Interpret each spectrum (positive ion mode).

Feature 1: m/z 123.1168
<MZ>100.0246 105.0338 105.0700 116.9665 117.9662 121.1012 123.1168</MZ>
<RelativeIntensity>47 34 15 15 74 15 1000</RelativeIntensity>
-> No annotation. Elutes at 188 s.

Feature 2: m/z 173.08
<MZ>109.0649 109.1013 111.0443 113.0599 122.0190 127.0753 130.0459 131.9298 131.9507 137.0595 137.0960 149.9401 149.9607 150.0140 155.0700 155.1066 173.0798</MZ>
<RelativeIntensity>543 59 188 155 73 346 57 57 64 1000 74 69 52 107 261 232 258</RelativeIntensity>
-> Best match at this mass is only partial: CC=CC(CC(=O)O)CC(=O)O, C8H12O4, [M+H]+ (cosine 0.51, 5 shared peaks). Fragments with one fitting formula: 155.0700 C8H11O3+, 127.0753 C7H11O2+, 113.0599 C6H9O2+, 111.0443 C6H7O2+, 109.0649 C7H9O+. Elutes at 38 s.

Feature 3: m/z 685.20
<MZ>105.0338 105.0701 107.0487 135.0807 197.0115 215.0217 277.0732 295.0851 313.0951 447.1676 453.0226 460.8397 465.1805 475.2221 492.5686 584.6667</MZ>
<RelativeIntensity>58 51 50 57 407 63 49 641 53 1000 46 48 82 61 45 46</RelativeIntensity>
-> Fragments with one fitting formula: 135.0807 C9H11O+, 105.0701 C8H9+. Elutes at 215 s.

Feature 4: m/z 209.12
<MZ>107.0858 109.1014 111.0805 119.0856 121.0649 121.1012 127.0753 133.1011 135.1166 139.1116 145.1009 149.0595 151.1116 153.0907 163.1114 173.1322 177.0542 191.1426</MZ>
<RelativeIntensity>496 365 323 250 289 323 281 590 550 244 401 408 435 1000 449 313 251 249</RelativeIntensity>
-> Not annotated. Elutes at 185 s.

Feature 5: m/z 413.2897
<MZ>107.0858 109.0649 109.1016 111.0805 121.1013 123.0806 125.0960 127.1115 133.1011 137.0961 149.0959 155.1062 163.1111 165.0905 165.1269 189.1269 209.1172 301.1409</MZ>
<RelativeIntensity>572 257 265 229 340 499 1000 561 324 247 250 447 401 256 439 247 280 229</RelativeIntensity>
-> Fragments with one fitting formula: 165.1269 C11H17O+, 155.1062 C9H15O2+, 149.0959 C10H13O+, 137.0961 C9H13O+, 133.1011 C10H13+, 127.1115 C8H15O+, 125.0960 C8H13O+, 123.0806 C8H11O+, 111.0805 C7H11O+, 109.1016 C8H13+, 109.0649 C7H9O+, 107.0858 C8H11+. Elutes at 195 s.

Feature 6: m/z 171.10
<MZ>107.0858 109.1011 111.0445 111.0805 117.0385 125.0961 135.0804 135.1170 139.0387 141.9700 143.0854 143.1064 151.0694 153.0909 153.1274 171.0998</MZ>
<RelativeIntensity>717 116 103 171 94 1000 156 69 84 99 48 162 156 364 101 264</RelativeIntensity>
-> Fragments with one fitting formula: 143.1064 C8H15O2+, 125.0961 C8H13O+, 111.0805 C7H11O+, 111.0445 C6H7O2+, 109.1011 C8H13+, 107.0858 C8H11+. Elutes at 135 s.

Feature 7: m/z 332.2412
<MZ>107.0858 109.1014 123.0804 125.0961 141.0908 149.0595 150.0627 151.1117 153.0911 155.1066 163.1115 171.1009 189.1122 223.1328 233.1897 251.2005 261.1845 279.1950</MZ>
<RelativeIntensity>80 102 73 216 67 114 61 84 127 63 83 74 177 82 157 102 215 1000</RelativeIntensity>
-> Fragments with one fitting formula: 155.1066 C9H15O2+, 141.0908 C8H13O2+, 125.0961 C8H13O+, 123.0804 C8H11O+, 109.1014 C8H13+, 107.0858 C8H11+. Elutes at 256 s.

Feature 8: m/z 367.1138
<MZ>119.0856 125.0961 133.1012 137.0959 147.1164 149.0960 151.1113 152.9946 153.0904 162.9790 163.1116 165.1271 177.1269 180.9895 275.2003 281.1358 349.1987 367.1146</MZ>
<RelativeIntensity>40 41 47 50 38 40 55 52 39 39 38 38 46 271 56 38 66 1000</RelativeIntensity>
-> Fragments with one fitting formula: 165.1271 C11H17O+, 163.1116 C11H15O+, 151.1113 C10H15O+, 149.0960 C10H13O+, 147.1164 C11H15+, 137.0959 C9H13O+, 133.1012 C10H13+, 125.0961 C8H13O+, 119.0856 C9H11+. Elutes at 253 s.

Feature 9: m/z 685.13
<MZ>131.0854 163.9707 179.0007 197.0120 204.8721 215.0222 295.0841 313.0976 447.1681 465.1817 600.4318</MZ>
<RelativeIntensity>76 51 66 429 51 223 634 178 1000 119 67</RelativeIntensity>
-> Fragments with one fitting formula: 131.0854 C10H11+. Elutes at 215 s.

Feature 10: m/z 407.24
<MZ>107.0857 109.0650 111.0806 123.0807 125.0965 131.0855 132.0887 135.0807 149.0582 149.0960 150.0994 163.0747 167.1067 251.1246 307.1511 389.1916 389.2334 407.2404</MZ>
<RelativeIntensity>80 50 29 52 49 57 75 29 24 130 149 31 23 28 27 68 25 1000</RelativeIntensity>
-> Fragments with one fitting formula: 167.1067 C10H15O2+, 149.0960 C10H13O+, 135.0807 C9H11O+, 131.0855 C10H11+, 125.0965 C8H13O+, 123.0807 C8H11O+, 111.0806 C7H11O+, 109.0650 C7H9O+, 107.0857 C8H11+. Elutes at 211 s.

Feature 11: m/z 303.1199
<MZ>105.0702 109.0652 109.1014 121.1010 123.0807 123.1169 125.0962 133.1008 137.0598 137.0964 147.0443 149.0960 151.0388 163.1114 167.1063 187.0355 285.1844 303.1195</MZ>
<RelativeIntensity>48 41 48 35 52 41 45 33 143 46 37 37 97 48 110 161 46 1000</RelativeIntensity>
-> Fragments with one fitting formula: 163.1114 C11H15O+, 149.0960 C10H13O+, 137.0964 C9H13O+, 137.0598 C8H9O2+, 133.1008 C10H13+, 125.0962 C8H13O+, 123.1169 C9H15+, 123.0807 C8H11O+, 109.1014 C8H13+, 109.0652 C7H9O+, 105.0702 C8H9+. Elutes at 197 s.

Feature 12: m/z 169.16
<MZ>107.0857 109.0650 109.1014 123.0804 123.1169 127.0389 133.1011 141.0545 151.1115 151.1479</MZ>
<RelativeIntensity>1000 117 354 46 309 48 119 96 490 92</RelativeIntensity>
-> Fragments with one fitting formula: 151.1479 C11H19+, 123.1169 C9H15+, 109.1014 C8H13+. Elutes at 13 s.

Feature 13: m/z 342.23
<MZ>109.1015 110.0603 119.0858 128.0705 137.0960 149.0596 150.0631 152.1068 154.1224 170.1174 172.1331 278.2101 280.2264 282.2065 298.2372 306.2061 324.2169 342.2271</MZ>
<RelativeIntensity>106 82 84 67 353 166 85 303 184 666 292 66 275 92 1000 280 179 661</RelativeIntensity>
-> Fragments with one fitting formula: 154.1224 C9H16NO+, 152.1068 C9H14NO+, 137.0960 C9H13O+, 128.0705 C6H10NO2+, 119.0858 C9H11+, 110.0603 C6H8NO+, 109.1015 C8H13+. Elutes at 248 s.

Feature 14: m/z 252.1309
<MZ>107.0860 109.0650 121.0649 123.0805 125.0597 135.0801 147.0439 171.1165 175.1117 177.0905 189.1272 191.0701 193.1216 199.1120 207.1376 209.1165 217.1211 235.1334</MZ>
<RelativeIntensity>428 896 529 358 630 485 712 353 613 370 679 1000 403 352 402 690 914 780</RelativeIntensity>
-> Fragments with one fitting formula: 125.0597 C7H9O2+, 123.0805 C8H11O+, 109.0650 C7H9O+. Elutes at 145 s.

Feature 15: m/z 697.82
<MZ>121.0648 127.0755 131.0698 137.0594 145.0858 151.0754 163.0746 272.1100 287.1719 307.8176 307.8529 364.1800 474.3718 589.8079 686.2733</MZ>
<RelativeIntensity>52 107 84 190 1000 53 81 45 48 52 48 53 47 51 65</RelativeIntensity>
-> Fragments with one fitting formula: 151.0754 C9H11O2+, 145.0858 C7H13O3+, 131.0698 C6H11O3+, 127.0755 C7H11O2+, 121.0648 C8H9O+. Elutes at 210 s.

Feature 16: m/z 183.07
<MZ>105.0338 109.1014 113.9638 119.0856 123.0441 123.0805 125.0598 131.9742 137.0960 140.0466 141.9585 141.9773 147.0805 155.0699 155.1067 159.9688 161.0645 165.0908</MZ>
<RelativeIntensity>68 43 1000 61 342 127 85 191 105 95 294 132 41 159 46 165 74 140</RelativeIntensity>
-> Fragments with one fitting formula: 137.0960 C9H13O+, 123.0805 C8H11O+, 119.0856 C9H11+. Elutes at 88 s.

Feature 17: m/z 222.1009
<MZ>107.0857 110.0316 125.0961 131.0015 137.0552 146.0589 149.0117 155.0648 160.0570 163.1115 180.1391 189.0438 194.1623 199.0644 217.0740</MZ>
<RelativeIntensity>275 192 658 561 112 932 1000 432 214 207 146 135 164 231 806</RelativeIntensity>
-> Not annotated. Elutes at 226 s.

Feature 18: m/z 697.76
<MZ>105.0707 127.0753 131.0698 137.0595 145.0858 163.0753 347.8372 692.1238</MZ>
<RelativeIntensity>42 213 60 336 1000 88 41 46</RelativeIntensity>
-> Fragments with one fitting formula: 145.0858 C7H13O3+, 131.0698 C6H11O3+, 127.0753 C7H11O2+. Elutes at 210 s.

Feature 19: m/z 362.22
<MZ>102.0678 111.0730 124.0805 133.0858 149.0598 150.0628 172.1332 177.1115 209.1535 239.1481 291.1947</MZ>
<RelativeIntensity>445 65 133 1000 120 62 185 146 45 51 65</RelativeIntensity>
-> Fragments with one fitting formula: 172.1332 C9H18NO2+, 133.0858 C6H13O3+. Often a marker: 133.0858 (polyethylene glycol unit); isomers are possible. Elutes at 171 s.

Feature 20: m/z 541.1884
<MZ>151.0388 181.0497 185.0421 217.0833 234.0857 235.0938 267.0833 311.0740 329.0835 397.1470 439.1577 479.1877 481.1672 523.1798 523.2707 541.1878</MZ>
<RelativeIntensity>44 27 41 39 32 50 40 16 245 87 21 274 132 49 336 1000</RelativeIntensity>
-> Unassigned. Elutes at 145 s.

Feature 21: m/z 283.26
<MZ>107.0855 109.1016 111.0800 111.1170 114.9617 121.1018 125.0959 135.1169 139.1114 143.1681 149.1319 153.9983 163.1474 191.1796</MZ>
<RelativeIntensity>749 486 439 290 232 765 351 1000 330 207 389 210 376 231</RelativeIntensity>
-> No confident match or formula. Elutes at 18 s.

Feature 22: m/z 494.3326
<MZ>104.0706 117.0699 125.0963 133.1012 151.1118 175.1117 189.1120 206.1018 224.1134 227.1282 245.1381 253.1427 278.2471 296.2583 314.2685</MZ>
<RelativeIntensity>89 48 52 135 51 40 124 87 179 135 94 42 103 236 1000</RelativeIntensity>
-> Fragments with one fitting formula: 151.1118 C10H15O+, 133.1012 C10H13+, 125.0963 C8H13O+, 104.0706 C4H10NO2+. Elutes at 226 s.

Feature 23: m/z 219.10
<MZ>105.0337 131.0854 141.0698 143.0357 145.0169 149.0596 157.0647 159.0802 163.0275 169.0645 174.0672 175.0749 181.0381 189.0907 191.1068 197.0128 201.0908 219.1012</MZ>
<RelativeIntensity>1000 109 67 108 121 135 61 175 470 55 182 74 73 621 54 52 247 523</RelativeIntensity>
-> Fragments with one fitting formula: 141.0698 C11H9+, 131.0854 C10H11+. Elutes at 159 s.

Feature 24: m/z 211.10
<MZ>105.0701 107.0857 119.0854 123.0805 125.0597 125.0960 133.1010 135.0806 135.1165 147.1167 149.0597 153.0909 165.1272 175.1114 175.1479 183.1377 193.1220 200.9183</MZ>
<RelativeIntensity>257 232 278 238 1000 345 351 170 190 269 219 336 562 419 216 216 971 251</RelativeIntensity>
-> Fragments with one fitting formula: 147.1167 C11H15+, 135.1165 C10H15+, 133.1010 C10H13+, 119.0854 C9H11+, 107.0857 C8H11+, 105.0701 C8H9+. Elutes at 136 s.

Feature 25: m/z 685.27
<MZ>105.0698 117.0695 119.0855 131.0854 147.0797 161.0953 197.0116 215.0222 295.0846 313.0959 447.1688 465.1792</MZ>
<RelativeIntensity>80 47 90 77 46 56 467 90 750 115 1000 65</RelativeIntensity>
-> Fragments with one fitting formula: 131.0854 C10H11+, 119.0855 C9H11+, 105.0698 C8H9+. Elutes at 215 s.

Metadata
Listed for the study as a whole: Homo sapiens, Felis catus
Acquired on: qExactive
Sample: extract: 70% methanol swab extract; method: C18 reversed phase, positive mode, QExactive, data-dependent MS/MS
Dataset: Fermentation Festival Samples GNPS
Keywords: Fermentation
